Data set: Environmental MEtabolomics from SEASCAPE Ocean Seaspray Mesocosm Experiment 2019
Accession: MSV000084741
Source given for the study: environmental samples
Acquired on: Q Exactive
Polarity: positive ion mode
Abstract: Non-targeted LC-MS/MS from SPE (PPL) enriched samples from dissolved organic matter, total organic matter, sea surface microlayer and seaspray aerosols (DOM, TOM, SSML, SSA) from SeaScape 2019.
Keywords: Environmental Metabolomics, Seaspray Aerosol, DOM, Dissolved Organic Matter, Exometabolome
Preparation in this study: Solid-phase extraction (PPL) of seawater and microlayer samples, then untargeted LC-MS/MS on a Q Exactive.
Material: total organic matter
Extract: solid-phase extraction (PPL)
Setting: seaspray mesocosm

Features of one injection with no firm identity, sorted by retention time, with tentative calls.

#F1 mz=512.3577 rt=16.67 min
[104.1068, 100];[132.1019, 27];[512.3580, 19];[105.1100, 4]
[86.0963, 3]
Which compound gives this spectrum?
Candidate ion formulas, none certain: C28H50NO7+ (score 0.87, explains 86%). Under C28H50NO7+: main product ions: 132.1019 C6H14NO2+, 104.1068 C5H14NO+. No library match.

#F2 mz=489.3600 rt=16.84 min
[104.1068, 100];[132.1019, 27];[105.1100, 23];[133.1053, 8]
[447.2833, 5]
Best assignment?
Low-mass fragments fit 132.1019 C6H14NO2+, 104.1068 C5H14NO+. Formula: undetermined. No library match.

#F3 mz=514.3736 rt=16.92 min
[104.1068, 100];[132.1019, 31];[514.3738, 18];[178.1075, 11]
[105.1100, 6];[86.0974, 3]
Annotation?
Tentatively LDGCC 18:2, CCCCCC=CCC=CCCCCCCCC(=O)OCC(O)COC(OCC[N+](C)(C)C)C(=O)[O-] or a related isomer (C28H51NO7, [M+H]+). Likely class: Fatty Acyls. Estimated probability 0.53.
Fragment ions: 514.3738 = C28H52NO7+ precursor; 178.1075 = C7H16NO4+; 132.1019 = C6H14NO2+; 104.1068 = C5H14NO+
Chance of each structure for C28H51NO7 [M+H]+: LDGCC 18:2, CCCCCC=CCC=CCCCCCCCC(=O)OCC(O)COC(OCC[N+](C)(C)C)C(=O)[O-], p=0.53; not listed, p=0.47

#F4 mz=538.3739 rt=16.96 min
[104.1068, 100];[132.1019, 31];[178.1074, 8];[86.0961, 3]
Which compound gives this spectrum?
Candidate ion formulas, none certain: C30H52NO7+ (score 0.89, explains 94%). Top candidate: [M+H]+ of C30H51NO7. Under C30H52NO7+: assigned ions: 178.1074 C7H16NO4+, 132.1019 C6H14NO2+, 104.1068 C5H14NO+. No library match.

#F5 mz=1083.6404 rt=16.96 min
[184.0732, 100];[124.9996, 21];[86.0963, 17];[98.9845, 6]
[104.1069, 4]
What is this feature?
Probably LPC 20:5, C28H48NO7P, as [2M+H]+. This ion alone may not settle the call. Estimated probability 0.77.
Fragment ions: 184.0732 = C5H15NO4P+; 124.9996 = C2H6O4P+; 104.1069 = C5H14NO+; 98.9845 = H4O4P+; 86.0963 = C5H12N+

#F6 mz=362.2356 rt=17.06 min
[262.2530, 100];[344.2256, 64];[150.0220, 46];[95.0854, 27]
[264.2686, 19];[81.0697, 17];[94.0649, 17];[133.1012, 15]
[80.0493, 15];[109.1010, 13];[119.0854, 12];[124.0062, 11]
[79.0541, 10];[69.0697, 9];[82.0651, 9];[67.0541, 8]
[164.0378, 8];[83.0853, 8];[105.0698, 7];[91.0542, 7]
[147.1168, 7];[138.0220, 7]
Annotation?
Likely formula C18H35NO4S ([M+H]+, ion C18H36NO4S+). Estimated probability 0.78.
Fragment ions: 344.2256 = C18H34NO3S+ (loss of H2O); 264.2686 = C18H34N+ (loss of H2O4S); 262.2530 = C18H32N+ (loss of H4O4S); 164.0378 = C5H10NO3S+; 150.0220 = C4H8NO3S+; 147.1168 = C11H15+; 138.0220 = C3H8NO3S+; 133.1012 = C10H13+; 124.0062 = C2H6NO3S+; 119.0854 = C9H11+; 109.1010 = C8H13+; 105.0698 = C8H9+; 95.0854 = C7H11+; 94.0649 = C6H8N+; 91.0542 = C7H7+; 83.0853 = C6H11+; 82.0651 = C5H8N+; 81.0697 = C6H9+; 80.0493 = C5H6N+; 79.0541 = C6H7+; 69.0697 = C5H9+; 67.0541 = C5H7+

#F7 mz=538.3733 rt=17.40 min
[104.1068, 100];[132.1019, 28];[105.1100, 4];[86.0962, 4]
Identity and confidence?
Candidate ion formulas, none certain: C30H52NO7+ (score 0.88, explains 86%). Top candidate: [M+H]+ of C30H51NO7. Under C30H52NO7+: fragments: 132.1019 C6H14NO2+, 104.1068 C5H14NO+. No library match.

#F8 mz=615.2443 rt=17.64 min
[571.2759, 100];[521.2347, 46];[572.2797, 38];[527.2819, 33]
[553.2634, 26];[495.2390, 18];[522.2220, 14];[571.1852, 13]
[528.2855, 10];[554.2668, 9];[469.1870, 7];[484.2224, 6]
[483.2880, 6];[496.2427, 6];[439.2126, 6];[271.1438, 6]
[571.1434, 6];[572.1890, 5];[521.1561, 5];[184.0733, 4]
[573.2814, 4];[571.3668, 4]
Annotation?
The ion is C33H35N4O8+. A better scan would help confirm this. Much of the strong signal is not assigned to this ion.

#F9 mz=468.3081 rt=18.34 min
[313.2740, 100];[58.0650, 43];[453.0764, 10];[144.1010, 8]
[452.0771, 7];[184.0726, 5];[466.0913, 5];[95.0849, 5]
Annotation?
Best ion formula, uncertain: C22H47NO7P+. Estimated probability 0.75.
Fragment ions: 313.2740 = C19H37O3+; 184.0726 = C5H15NO4P+; 144.1010 = C7H14NO2+; 95.0849 = C7H11+; 58.0650 = C3H8N+

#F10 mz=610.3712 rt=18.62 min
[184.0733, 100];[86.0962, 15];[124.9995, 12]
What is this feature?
A weak lead: PC 21:1;O2, C29H56NO10P, [M+H]+. Estimated probability 0.96.
Fragment ions: 184.0733 = C5H15NO4P+; 124.9995 = C2H6O4P+; 86.0962 = C5H12N+

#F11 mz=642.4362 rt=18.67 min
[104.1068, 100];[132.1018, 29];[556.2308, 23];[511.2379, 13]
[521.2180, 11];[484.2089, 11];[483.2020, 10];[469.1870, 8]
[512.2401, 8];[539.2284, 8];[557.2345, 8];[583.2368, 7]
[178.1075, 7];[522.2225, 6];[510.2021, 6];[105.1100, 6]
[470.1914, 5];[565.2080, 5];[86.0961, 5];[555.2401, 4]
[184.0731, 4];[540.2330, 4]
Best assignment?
Low-mass fragments fit 132.1018 C6H14NO2+, 104.1068 C5H14NO+. Formula: undetermined. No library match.

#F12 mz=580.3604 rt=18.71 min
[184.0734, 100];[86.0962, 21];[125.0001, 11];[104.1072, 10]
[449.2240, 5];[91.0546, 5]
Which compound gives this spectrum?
Likely formula C28H54NO9P ([M+H]+, ion C28H55NO9P+). Likely class: Glycerophospholipids. Estimated probability 0.93.
Fragment ions: 184.0734 = C5H15NO4P+; 125.0001 = C2H6O4P+; 104.1072 = C5H14NO+; 91.0546 = C7H7+; 86.0962 = C5H12N+

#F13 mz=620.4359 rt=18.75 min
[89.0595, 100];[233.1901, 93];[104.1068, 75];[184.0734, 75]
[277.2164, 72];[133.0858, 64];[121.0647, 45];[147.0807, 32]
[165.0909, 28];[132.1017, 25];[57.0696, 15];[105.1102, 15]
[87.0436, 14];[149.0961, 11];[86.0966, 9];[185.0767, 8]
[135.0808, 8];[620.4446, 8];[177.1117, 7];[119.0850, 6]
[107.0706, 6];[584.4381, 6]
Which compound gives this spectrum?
Low-mass fragments fit 149.0961 C10H13O+, 135.0808 C9H11O+, 133.0858 C6H13O3+, 132.1017 C6H14NO2+, 121.0647 C8H9O+, 119.0850 C9H11+, 107.0706 C4H11O3+, 104.1068 C5H14NO+, 89.0595 C4H9O2+, 87.0436 C4H7O2+, 86.0966 C5H12N+, 57.0696 C4H9+. Formula: undetermined. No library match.

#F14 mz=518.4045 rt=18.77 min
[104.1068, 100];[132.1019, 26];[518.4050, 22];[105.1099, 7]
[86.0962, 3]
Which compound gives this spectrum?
Best ion formula, uncertain: C28H56NO7+. Estimated probability 0.88.
Fragment ions: 518.4050 = C28H56NO7+ precursor; 132.1019 = C6H14NO2+; 104.1068 = C5H14NO+

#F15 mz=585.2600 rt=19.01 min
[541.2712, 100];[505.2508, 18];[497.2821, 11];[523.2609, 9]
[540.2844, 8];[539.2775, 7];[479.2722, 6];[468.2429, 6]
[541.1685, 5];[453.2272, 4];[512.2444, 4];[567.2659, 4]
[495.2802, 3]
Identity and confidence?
Losses from the precursor: CO2 to 541.2712. Candidate ion formulas, none certain: C24H46N2O10PS+ (score 0.28, explains 79%). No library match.

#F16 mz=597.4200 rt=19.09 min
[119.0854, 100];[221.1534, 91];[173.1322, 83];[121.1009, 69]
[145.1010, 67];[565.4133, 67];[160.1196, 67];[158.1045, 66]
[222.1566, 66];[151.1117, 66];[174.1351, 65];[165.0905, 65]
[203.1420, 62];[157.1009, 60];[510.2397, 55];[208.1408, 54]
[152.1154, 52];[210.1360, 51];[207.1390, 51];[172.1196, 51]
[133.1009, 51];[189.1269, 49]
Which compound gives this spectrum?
Best ion formula, uncertain: C30H61O11+. This ion alone may not settle the call. Estimated probability 0.53.
Fragment ions: 221.1534 = C14H21O2+; 203.1420 = C14H19O+; 189.1269 = C13H17O+; 173.1322 = C13H17+; 165.0905 = C10H13O2+; 157.1009 = C12H13+; 151.1117 = C10H15O+; 145.1010 = C11H13+; 133.1009 = C10H13+; 121.1009 = C9H13+; 119.0854 = C9H11+

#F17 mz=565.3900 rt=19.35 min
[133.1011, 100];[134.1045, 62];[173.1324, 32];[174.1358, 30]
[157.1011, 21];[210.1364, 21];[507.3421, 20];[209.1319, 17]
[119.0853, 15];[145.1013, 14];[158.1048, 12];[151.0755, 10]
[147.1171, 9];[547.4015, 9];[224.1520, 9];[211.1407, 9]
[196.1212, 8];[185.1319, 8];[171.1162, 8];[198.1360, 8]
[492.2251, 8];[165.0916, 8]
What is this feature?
Low-mass fragments fit 173.1324 C13H17+, 171.1162 C13H15+, 157.1011 C12H13+, 151.0755 C9H11O2+, 147.1171 C11H15+, 145.1013 C11H13+, 133.1011 C10H13+, 119.0853 C9H11+. Formula: undetermined. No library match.

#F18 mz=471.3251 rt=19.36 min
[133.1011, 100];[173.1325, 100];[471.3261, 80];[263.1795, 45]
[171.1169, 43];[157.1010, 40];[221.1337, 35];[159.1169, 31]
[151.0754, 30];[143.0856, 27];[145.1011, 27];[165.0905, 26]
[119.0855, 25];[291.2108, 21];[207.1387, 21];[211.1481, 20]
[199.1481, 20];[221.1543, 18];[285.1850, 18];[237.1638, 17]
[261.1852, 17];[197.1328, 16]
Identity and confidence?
Candidate ion formulas, none certain: C33H43O2+ (score 0.67, explains 91%). Under C33H43O2+: main product ions: 291.2108 C22H27+, 285.1850 C19H25O2+, 263.1795 C20H23+, 261.1852 C17H25O2+, 237.1638 C18H21+, 221.1543 C14H21O2+, 211.1481 C16H19+, 207.1387 C13H19O2+, 199.1481 C15H19+, 197.1328 C15H17+, 173.1325 C13H17+, 171.1169 C13H15+, 165.0905 C10H13O2+, 159.1169 C12H15+, 157.1010 C12H13+, 151.0754 C9H11O2+, 145.1011 C11H13+, 143.0856 C11H11+, 133.1011 C10H13+, 119.0855 C9H11+. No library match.

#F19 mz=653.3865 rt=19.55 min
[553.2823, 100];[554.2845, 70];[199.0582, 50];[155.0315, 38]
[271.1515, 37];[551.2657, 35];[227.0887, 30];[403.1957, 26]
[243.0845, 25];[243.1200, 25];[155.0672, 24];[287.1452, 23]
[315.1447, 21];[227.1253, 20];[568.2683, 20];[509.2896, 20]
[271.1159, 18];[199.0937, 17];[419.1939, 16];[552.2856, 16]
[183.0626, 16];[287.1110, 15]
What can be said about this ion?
Likely formula C33H58O11 ([M+Na]+, ion C33H58NaO11+). Likely class: Benzene and substituted derivatives. This ion alone may not settle the call. Estimated probability 0.93.
Fragment ions: 403.1957 = C19H31O9+; 315.1447 = C15H23O7+; 287.1110 = C11H20NaO7+; 271.1515 = C12H24NaO5+; 271.1159 = C11H20NaO6+; 243.1200 = C10H20NaO5+; 243.0845 = C9H16NaO6+; 227.1253 = C10H20NaO4+; 227.0887 = C9H16NaO5+; 199.0937 = C8H16NaO4+; 199.0582 = C7H12NaO5+; 183.0626 = C7H12NaO4+; 155.0672 = C6H12NaO3+; 155.0315 = C5H8NaO4+

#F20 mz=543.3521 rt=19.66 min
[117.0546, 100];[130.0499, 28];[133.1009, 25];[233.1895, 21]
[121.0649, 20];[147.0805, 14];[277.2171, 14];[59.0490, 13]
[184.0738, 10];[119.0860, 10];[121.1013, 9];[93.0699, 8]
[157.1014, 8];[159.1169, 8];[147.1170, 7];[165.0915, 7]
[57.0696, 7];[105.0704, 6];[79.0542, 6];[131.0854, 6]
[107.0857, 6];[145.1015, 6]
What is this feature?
Low-mass fragments fit 165.0915 C10H13O2+, 159.1169 C12H15+, 157.1014 C12H13+, 147.1170 C11H15+, 145.1015 C11H13+, 133.1009 C10H13+, 131.0854 C10H11+, 130.0499 C5H8NO3+, 121.1013 C9H13+, 121.0649 C8H9O+, 119.0860 C9H11+, 117.0546 C5H9O3+, 107.0857 C8H11+, 93.0699 C7H9+, 79.0542 C6H7+, 59.0490 C3H7O+, 57.0696 C4H9+. Formula: undetermined. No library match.

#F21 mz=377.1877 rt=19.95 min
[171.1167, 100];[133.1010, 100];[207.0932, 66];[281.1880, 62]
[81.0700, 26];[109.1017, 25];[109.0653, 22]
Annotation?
Low-mass fragments fit 171.1167 C13H15+, 133.1010 C10H13+, 109.1017 C8H13+, 109.0653 C7H9O+, 81.0700 C6H9+. Formula: undetermined. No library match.

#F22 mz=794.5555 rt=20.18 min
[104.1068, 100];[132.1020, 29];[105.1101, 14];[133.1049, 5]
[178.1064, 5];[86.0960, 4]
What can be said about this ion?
Best ion formula, uncertain: C48H76NO8+.
Fragment ions: 178.1064 = C7H16NO4+; 132.1020 = C6H14NO2+; 104.1068 = C5H14NO+; 86.0960 = C5H12N+
